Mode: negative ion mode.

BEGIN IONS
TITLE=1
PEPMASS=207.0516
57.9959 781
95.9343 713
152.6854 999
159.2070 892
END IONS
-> Ion formula probably C8H15O2S2-. Much of the strong signal is not assigned to this ion. It comes off at 1317 s. Collision energy 53.

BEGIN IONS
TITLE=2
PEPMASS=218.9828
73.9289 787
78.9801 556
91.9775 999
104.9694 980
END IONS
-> Reads as inorganic or metal-containing ion. It comes off at 1325 s. Collision energy 53.

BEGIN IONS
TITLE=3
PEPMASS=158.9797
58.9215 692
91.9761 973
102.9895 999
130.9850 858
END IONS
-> Reads as inorganic or metal-containing ion. It comes off at 1391 s. Collision energy 53.

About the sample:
Source: Rattus norvegicus
Acquired on: Thermo Q Exactive Orbitrap
Preparation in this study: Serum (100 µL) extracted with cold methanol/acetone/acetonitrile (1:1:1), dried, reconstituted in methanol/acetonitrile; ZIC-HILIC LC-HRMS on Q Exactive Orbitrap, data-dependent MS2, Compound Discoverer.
Time: 3 weeks treatment
Treatment: vehicle (saline)
Material: serum
Health: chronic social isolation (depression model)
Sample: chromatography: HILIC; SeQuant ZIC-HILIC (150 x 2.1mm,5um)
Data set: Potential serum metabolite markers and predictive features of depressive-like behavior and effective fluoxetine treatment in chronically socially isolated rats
